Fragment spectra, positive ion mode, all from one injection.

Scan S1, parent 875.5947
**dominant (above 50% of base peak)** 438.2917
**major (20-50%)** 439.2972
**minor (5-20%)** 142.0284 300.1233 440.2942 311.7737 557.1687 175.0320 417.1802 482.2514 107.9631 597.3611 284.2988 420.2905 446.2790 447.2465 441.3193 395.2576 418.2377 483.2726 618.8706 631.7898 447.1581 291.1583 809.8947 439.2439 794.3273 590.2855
Tentatively the lipid LPE O-16:1 (C21H44NO6P, [2M+H]+). Another ion of the same compound would help confirm this. Retention time: 383 s.
Fragment ions: 482.2514 = C21H41NO9P+; 590.2855 = C24H50NO11P2+

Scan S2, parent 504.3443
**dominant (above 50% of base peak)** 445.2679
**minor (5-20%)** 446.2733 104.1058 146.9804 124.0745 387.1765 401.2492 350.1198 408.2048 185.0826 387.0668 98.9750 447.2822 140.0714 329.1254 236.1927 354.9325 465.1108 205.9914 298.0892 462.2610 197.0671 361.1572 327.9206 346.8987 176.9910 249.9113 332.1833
Tentatively the lipid LPC O-16:0 (C24H52NO6P, [M+Na]+). This scan alone may not settle the call. Retention time: 383 s.
Fragment ions: 104.1058 = C5H14NO+; 140.0714 = C7H10NO2+; 146.9804 = C2H5NaO4P+; 176.9910 = C3H7NaO5P+; 445.2679 = C21H43NaO6P+; 447.2822 = C21H45NaO6P+

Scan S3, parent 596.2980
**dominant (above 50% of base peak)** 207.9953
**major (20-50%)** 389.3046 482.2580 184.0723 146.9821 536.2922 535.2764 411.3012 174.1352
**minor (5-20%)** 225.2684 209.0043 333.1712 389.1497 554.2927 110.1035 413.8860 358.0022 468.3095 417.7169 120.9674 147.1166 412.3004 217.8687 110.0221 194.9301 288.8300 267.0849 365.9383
Tentatively the lipid LPS 22:4 (C28H48NO9P, [M+Na]+). This scan alone may not settle the call. Retention time: 384 s.
Fragment ions: 120.9674 = C2H2O4P+; 146.9821 = C2H5NaO4P+; 147.1166 = C11H15+; 194.9301 = CHNaO8P+; 333.1712 = C19H25O5+; 389.1497 = C19H27NaO5P+; 535.2764 = C27H45NaO7P+; 554.2927 = C28H45NO8P+

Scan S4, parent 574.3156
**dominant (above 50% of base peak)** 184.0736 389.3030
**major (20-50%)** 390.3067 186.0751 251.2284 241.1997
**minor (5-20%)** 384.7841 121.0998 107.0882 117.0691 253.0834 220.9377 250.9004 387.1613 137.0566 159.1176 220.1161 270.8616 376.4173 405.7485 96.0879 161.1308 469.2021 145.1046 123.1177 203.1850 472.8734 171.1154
Ion formula probably C28H49NO9P+. Retention time: 386 s.
Fragment ions: 117.0691 = C9H9+; 121.0998 = C9H13+; 123.1177 = C9H15+; 159.1176 = C12H15+; 161.1308 = C12H17+; 171.1154 = C13H15+; 220.1161 = C9H18NO5+; 389.3030 = C25H41O3+

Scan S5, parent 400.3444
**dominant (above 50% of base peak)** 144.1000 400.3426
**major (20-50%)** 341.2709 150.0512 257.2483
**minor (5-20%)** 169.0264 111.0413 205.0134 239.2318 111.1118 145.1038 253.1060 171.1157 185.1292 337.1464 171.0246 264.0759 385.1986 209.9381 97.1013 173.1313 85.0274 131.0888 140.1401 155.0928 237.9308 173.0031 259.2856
Ion formula probably C23H46NO4+. Some main peaks are unassigned, so the spectrum may be mixed. Retention time: 387 s.

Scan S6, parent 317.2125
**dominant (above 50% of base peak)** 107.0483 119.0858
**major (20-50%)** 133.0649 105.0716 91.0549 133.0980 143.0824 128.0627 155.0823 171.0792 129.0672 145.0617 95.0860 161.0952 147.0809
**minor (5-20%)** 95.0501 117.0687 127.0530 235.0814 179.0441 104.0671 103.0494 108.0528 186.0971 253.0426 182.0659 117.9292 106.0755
C20H29O3+; most likely C20H28O3 as [M+H]+. No structure assigned. Retention time: 387 s.
Fragment ions: 91.0549 = C7H7+; 95.0501 = C6H7O+; 95.0860 = C7H11+; 105.0716 = C8H9+; 107.0483 = C7H7O+; 117.0687 = C9H9+; 119.0858 = C9H11+; 127.0530 = C10H7+; 133.0649 = C9H9O+; 147.0809 = C10H11O+; 161.0952 = C11H13O+; 171.0792 = C12H11O+

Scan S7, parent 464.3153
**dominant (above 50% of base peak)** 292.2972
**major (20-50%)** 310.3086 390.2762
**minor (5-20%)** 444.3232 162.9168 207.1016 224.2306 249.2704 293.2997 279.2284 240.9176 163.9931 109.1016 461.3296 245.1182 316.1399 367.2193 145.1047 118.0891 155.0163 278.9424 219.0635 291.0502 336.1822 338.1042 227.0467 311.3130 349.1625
Ion formula C23H47NO6P+; adduct and structure open. This scan alone may not settle the call. Some main peaks are unassigned, so the spectrum may be mixed. Retention time: 390 s.

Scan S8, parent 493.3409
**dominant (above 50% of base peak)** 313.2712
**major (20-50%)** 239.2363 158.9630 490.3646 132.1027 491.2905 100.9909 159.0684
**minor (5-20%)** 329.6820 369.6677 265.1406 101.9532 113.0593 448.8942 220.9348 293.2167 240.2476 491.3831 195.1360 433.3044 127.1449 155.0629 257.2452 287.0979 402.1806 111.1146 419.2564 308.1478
Ion formula probably C25H49O9+. This scan alone may not settle the call. Some main peaks are unassigned, so the spectrum may be mixed. Retention time: 393 s.

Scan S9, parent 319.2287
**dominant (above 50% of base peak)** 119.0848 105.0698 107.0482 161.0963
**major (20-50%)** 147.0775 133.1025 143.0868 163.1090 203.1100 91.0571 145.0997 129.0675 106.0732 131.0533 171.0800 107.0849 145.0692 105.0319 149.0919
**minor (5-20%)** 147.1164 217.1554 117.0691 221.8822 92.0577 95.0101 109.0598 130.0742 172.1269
C20H31O3+; most likely C20H30O3 as [M+H]+. No structure assigned. Retention time: 406 s.
Fragment ions: 105.0319 = C7H5O+; 105.0698 = C8H9+; 107.0482 = C7H7O+; 107.0849 = C8H11+; 117.0691 = C9H9+; 119.0848 = C9H11+; 133.1025 = C10H13+; 143.0868 = C11H11+; 145.0997 = C11H13+; 147.1164 = C11H15+; 161.0963 = C11H13O+; 171.0800 = C12H11O+

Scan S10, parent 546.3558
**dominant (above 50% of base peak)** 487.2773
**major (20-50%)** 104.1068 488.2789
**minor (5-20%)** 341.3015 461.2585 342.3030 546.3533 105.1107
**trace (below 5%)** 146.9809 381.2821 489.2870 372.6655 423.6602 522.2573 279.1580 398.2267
Tentatively the lipid LPC 18:0 (C26H54NO7P, [M+Na]+). Retention time: 407 s.
Fragment ions: 104.1068 = C5H14NO+; 146.9809 = C2H5NaO4P+; 341.3015 = C21H41O3+; 342.3030 = C20H40NO3+; 461.2585 = C21H43NaO7P+; 487.2773 = C23H45NaO7P+; 546.3533 = precursor

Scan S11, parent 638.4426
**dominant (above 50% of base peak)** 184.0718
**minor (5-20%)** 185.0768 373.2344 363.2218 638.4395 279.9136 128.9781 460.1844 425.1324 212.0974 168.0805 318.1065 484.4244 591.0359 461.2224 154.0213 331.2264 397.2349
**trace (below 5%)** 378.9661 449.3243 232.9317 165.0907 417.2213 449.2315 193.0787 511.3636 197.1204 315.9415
Tentatively the lipid PS O-26:0 (C32H64NO9P, [M+H]+). This scan alone may not settle the call. Retention time: 413 s.
Fragment ions: 165.0907 = C10H13O2+; 168.0805 = C12H10N+; 184.0718 = C5H15NO4P+; 331.2264 = C21H31O3+; 373.2344 = C16H38O7P+; 397.2349 = C18H38O7P+; 417.2213 = C17H38O9P+; 638.4395 = precursor

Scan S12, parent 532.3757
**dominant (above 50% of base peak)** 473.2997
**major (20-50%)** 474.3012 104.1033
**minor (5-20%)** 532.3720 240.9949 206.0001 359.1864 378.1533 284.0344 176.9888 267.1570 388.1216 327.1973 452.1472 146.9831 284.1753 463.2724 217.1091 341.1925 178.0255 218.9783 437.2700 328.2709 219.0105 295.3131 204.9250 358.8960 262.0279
Tentatively the lipid LPC O-18:0 (C26H56NO6P, [M+Na]+). Retention time: 416 s.
Fragment ions: 473.2997 = C23H47NaO6P+; 532.3720 = precursor

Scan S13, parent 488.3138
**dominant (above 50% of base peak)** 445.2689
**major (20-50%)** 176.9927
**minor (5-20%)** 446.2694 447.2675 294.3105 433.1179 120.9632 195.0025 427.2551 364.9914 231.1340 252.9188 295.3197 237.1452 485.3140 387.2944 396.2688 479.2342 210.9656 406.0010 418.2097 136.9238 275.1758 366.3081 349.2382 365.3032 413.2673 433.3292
Tentatively the lipid LPE O-18:1 (C23H48NO6P, [M+Na]+). Retention time: 417 s.
Fragment ions: 195.0025 = C3H9NaO6P+; 237.1452 = C12H22NaO3+; 365.3032 = C21H42NaO3+; 427.2551 = C21H41NaO5P+; 445.2689 = C21H43NaO6P+

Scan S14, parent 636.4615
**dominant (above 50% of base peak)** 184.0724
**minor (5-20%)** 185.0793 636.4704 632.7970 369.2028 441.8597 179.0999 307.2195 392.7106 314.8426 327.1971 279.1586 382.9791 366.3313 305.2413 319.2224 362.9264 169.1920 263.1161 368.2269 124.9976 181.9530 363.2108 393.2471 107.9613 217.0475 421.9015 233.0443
Likely the lipid PC 25:0 (C33H66NO8P, [M+H]+). Retention time: 422 s.
Fragment ions: 184.0724 = C5H15NO4P+; 185.0793 = C9H13O4+; 279.1586 = C16H23O4+; 327.1971 = C21H27O3+; 369.2028 = C16H34O7P+

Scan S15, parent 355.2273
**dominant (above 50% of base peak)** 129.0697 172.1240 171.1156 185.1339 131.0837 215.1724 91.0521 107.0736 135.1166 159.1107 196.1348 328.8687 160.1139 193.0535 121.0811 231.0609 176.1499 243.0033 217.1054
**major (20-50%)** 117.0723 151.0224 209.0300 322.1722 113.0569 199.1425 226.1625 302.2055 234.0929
Ion formula probably C23H31O3+. Some main peaks are unassigned, so the spectrum may be mixed. Retention time: 424 s.

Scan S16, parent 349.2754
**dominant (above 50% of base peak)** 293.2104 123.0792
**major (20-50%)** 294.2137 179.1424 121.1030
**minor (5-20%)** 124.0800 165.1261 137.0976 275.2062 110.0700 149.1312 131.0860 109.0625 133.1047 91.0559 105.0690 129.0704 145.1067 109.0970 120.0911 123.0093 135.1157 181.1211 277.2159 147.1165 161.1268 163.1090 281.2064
C22H37O3+; most likely C22H36O3 as [M+H]+. No structure assigned. This scan alone may not settle the call. Retention time: 424 s.
Fragment ions: 91.0559 = C7H7+; 105.0690 = C8H9+; 121.1030 = C9H13+; 123.0792 = C8H11O+; 129.0704 = C10H9+; 131.0860 = C10H11+; 135.1157 = C10H15+; 137.0976 = C9H13O+; 147.1165 = C11H15+; 149.1312 = C11H17+; 165.1261 = C11H17O+; 179.1424 = C12H19O+; 181.1211 = C11H17O2+; 277.2159 = C18H29O2+; 293.2104 = C18H29O3+
Ranked candidates for C22H36O3 [M+H]+: CCCC=Cc1oc(CCCCCCCCCCC(=O)O)c(C)c1C, p=30%; something else, p=70%

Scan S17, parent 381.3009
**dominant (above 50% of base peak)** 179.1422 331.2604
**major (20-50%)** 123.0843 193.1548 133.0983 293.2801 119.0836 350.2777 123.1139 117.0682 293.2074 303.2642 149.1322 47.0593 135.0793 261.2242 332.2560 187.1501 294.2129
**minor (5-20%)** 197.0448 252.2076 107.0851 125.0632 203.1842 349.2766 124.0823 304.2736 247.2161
Ion formula probably C23H41O4+. This scan alone may not settle the call. Some main peaks are unassigned, so the spectrum may be mixed. Retention time: 438 s.

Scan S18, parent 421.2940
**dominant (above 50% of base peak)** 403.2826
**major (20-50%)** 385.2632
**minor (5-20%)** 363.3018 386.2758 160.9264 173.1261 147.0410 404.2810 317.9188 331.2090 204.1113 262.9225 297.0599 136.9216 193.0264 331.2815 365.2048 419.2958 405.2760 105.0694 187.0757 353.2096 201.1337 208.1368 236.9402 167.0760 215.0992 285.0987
Ion formula probably C25H41O5+. This scan alone may not settle the call. Some main peaks are unassigned, so the spectrum may be mixed. Retention time: 440 s.

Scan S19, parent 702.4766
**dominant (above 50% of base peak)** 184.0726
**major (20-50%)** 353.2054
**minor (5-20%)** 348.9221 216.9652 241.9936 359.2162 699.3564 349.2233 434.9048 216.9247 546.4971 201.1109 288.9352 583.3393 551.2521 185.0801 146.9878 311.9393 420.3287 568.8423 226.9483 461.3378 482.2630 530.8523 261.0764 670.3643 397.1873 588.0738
Tentatively the lipid PS 31:1 (C37H70NO10P, [M+H-H2O]+). This scan alone may not settle the call. Retention time: 441 s.
Fragment ions: 184.0726 = C5H15NO4P+; 185.0801 = C9H13O4+; 201.1109 = C10H17O4+; 261.0764 = C14H13O5+; 420.3287 = C22H46NO6+; 461.3378 = C25H50O5P+

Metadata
Organism or sample type: Acropora yongei
MS platform: maXis
Extract: 70% methanol
Method: C18 UPLC, positive ESI, maXis Q-TOF
Material: coral tissue extract
Dataset: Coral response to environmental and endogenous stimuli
Keywords: coral, bleaching, growth, ontogeny
